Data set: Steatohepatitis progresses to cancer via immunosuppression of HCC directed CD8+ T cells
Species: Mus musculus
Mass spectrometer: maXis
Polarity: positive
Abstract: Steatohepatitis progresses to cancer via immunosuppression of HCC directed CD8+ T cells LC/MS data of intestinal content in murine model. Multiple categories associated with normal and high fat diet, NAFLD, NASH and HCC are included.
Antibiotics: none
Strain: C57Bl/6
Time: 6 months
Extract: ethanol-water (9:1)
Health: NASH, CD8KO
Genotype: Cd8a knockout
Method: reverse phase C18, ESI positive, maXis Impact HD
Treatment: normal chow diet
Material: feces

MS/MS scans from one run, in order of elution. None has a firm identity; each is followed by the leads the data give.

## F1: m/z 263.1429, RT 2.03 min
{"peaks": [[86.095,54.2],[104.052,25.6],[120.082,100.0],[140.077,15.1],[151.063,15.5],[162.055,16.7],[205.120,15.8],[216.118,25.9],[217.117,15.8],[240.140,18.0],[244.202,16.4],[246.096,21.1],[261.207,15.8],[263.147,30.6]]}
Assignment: The ion is C11H23N2O3S+. This scan alone may not settle the call.

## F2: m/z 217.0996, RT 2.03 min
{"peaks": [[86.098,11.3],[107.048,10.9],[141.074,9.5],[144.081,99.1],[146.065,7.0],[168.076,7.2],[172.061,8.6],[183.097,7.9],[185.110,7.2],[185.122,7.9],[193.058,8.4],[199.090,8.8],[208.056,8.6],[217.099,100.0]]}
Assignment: No annotation.

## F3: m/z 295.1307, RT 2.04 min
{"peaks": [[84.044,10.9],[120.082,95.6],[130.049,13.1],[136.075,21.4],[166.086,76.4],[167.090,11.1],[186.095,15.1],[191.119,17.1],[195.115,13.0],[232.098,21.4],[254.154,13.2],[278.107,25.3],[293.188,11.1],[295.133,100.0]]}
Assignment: Small ions: 120.082 C8H10N+. Often a marker: 120.082 (phenylalanine immonium); isomers are possible. Ranked ion formulas (unconfirmed): C14H19N2O5+ 0.48. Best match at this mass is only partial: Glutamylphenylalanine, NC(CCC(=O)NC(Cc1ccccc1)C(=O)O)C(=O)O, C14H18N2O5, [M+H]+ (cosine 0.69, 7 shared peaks).

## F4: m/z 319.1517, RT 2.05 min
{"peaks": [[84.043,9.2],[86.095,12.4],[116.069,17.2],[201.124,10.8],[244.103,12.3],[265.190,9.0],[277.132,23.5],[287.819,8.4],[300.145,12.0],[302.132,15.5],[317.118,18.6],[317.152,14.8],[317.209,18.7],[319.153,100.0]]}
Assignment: Best ion formula, uncertain: C14H19N6O3+. This scan alone may not settle the call.

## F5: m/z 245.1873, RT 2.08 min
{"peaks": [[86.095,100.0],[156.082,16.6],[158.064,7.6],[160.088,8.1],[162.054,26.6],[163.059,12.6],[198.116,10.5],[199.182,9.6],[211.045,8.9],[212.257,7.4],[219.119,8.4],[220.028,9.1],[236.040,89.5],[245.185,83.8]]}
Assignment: The ion is C12H25N2O3+. This scan alone may not settle the call. Some main peaks are unassigned, so the spectrum may be mixed.

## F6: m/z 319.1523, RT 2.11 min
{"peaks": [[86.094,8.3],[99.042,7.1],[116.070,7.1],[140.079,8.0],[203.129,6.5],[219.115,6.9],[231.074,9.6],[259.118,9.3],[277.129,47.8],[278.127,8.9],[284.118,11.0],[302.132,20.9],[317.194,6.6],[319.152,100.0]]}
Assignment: Best ion formula, uncertain: C14H19N6O3+. This scan alone may not settle the call.

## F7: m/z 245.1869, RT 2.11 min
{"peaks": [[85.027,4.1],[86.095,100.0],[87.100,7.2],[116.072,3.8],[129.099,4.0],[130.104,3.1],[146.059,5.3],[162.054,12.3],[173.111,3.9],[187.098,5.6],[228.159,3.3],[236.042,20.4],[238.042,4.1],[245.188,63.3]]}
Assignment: The ion is C12H25N2O3+. This scan alone may not settle the call.

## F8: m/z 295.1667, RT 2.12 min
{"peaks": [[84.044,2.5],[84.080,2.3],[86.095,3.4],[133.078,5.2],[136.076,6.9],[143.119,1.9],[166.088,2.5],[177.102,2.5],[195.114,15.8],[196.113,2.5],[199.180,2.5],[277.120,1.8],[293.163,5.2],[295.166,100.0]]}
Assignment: Tentatively H-Tyr-Ile-OH, CCC(C)C(NC(=O)C(N)Cc1ccc(O)cc1)C(=O)O or a related isomer (C15H22N2O4, [M+H]+). This scan alone may not settle the call.
Peak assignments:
295.166 C15H23N2O4+ precursor
196.113 C14H14N+ loss of CH9NO4
195.114 C10H15N2O2+
166.088 C9H12NO2+
143.119 C7H15N2O+
136.076 C8H10NO+
84.080 C5H10N+
84.044 C4H6NO+
Possible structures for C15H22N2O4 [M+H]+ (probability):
0.13 H-Tyr-Ile-OH, CCC(C)C(NC(=O)C(N)Cc1ccc(O)cc1)C(=O)O
0.06 H-Tyr-Leu-OH, CC(C)CC(NC(=O)C(N)Cc1ccc(O)cc1)C(=O)O
0.05 H-Leu-Tyr-OH, CC(C)CC(N)C(=O)NC(Cc1ccc(O)cc1)C(=O)O
0.04 CCCCC(NC(=O)C(N)Cc1ccc(O)cc1)C(=O)O
0.72 something else

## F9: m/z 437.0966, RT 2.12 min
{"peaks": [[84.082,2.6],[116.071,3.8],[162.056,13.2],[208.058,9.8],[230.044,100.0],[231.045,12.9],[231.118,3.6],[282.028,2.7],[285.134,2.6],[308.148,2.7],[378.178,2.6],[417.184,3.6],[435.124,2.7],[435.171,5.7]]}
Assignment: Best ion formula, uncertain: C20H18N2NaO8+.
Peak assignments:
230.044 C10H9NNaO4+
208.058 C8H11NNaO4+
162.056 C9H8NO2+

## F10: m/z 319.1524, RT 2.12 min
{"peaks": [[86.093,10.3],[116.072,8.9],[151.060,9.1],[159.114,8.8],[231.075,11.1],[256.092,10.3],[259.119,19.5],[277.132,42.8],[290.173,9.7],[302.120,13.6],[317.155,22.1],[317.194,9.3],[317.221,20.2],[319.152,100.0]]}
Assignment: Best ion formula, uncertain: C14H19N6O3+. This scan alone may not settle the call.

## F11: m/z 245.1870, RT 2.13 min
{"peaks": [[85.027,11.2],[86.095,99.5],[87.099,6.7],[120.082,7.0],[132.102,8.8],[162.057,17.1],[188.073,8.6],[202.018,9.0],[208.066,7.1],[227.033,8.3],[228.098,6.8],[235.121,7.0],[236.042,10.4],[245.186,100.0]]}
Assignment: Ion C12H25N2O3+, likely [M+H]+ of C12H24N2O3; structure open.

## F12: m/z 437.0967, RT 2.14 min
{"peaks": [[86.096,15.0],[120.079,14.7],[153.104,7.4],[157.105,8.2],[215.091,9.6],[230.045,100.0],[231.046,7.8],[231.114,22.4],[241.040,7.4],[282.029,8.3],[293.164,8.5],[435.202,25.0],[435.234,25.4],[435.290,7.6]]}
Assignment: Best ion formula, uncertain: C20H18N2NaO8+. This scan alone may not settle the call.
Peak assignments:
120.079 C6H11NNa+

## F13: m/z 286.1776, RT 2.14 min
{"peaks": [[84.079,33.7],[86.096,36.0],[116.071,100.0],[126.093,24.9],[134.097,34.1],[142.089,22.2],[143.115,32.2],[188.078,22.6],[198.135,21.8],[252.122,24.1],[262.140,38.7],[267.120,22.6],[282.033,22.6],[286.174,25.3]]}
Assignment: The ion is C13H24N3O4+. This scan alone may not settle the call.

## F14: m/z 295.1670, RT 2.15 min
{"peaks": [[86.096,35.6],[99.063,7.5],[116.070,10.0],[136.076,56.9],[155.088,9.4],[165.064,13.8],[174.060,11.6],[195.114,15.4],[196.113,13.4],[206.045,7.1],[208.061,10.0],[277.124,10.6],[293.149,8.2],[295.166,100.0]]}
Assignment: Ion C15H23N2O4+, likely [M+H]+ of C15H22N2O4; structure open. This scan alone may not settle the call.
Peak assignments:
295.166 C15H23N2O4+ precursor
208.061 C10H10NO4+ loss of C5H13N
196.113 C14H14N+ loss of CH9NO4
195.114 C10H15N2O2+
136.076 C8H10NO+
86.096 C5H12N+
Possible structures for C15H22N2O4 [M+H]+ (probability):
0.04 H-Tyr-Ile-OH, CCC(C)C(NC(=O)C(N)Cc1ccc(O)cc1)C(=O)O
0.04 H-Tyr-Leu-OH, CC(C)CC(NC(=O)C(N)Cc1ccc(O)cc1)C(=O)O
0.03 CCCCC(NC(=O)C(N)Cc1ccc(O)cc1)C(=O)O
0.89 something else

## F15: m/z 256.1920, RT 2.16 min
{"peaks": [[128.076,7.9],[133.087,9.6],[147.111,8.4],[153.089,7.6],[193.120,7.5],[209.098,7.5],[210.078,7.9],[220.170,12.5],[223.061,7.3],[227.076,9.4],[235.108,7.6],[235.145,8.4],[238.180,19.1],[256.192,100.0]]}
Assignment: Best ion formula, uncertain: C14H26NO3+.

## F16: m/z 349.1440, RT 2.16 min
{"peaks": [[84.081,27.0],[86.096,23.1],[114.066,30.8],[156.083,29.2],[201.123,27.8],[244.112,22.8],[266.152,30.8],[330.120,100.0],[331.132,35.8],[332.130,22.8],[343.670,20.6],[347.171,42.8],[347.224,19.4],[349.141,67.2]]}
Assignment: Small ions: 114.066 C4H8N3O+, 86.096 C5H12N+, 84.081 C5H10N+. Often a marker: 86.096 (leucine or isoleucine immonium), 84.081 (lysine or pipecolate immonium); isomers are possible.

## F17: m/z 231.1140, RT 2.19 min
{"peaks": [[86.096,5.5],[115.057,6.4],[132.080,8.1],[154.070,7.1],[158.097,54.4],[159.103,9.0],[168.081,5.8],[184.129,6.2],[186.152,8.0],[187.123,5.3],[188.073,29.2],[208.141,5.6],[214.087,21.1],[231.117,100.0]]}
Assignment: Precursor loses NH3 to 214.087. Small ions: 158.097 C11H12N+.

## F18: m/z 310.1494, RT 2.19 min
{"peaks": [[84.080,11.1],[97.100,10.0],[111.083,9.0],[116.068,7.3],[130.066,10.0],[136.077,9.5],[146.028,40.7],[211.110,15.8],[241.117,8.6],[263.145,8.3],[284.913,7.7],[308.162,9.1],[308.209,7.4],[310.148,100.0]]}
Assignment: Small ions: 136.077 C8H10NO+, 130.066 C9H8N+, 84.080 C5H10N+. Often a marker: 136.077 (tyrosine immonium), 130.066 (indole methylene), 84.080 (lysine or pipecolate immonium); isomers are possible.

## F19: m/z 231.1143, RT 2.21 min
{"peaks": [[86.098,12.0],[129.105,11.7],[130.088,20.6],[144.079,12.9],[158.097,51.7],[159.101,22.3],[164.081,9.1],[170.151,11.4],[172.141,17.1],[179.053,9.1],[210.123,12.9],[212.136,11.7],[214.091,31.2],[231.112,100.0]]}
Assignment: Best ion formula, uncertain: C13H15N2O2+.

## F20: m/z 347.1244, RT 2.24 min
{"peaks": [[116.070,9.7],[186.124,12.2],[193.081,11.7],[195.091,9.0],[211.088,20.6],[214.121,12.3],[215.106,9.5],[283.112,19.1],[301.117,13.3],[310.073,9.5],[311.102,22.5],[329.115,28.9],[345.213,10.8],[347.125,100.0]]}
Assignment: The ion is C17H19N2O6+. This scan alone may not settle the call.

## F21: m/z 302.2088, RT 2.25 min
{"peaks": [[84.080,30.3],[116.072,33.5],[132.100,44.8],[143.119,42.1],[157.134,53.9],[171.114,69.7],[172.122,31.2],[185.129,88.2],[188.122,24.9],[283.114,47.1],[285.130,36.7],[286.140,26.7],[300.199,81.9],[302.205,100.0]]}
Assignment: Small ions: 143.119 C7H15N2O+, 116.072 C5H10NO2+, 84.080 C5H10N+. Often a marker: 84.080 (lysine or pipecolate immonium); isomers are possible.

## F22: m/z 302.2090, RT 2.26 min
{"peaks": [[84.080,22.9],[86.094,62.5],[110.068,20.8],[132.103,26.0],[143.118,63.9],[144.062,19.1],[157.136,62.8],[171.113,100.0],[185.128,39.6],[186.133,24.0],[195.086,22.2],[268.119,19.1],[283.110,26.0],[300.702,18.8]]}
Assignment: Best ion formula, uncertain: C14H28N3O4+. This scan alone may not settle the call.

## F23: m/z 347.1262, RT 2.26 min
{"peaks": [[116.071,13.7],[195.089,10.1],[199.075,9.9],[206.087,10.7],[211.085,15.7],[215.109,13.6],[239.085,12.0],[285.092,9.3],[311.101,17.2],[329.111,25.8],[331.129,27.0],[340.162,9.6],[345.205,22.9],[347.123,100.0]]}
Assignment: Best ion formula, uncertain: C17H19N2O6+. This scan alone may not settle the call.

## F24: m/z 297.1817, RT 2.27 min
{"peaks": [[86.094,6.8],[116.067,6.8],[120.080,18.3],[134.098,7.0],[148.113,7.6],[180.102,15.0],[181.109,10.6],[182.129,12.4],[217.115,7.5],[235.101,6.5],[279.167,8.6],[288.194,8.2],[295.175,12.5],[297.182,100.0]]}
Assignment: Best ion formula, uncertain: C15H25N2O4+. This scan alone may not settle the call.

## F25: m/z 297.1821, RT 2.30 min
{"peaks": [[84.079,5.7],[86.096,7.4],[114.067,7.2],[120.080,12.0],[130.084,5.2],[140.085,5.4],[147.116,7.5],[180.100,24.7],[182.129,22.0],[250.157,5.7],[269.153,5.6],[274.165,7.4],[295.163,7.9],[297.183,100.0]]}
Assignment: Best ion formula, uncertain: C15H25N2O4+. This scan alone may not settle the call.

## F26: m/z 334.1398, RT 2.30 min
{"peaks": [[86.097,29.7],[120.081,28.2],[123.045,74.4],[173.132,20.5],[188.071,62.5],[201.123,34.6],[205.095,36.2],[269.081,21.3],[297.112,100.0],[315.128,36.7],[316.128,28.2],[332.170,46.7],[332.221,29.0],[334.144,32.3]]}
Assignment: Ion C16H20N3O5+, likely [M+H]+ of C16H19N3O5; structure open.

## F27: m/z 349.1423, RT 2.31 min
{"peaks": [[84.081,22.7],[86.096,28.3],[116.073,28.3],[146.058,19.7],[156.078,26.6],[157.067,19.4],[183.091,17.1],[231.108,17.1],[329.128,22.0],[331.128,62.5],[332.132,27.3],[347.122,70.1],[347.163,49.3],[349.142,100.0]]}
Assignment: Small ions: 86.096 C5H12N+, 84.081 C5H10N+. Often a marker: 86.096 (leucine or isoleucine immonium), 84.081 (lysine or pipecolate immonium); isomers are possible.

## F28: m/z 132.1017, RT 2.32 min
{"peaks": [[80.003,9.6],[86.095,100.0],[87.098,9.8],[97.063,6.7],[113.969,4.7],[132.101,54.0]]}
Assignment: The ion is C6H14NO2+.

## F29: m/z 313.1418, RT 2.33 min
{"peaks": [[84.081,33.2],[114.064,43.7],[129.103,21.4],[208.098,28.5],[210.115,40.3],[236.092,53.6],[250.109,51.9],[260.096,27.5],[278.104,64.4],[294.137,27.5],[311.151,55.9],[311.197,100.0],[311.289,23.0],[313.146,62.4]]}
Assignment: Small ions: 84.081 C5H10N+. Often a marker: 84.081 (lysine or pipecolate immonium); isomers are possible.
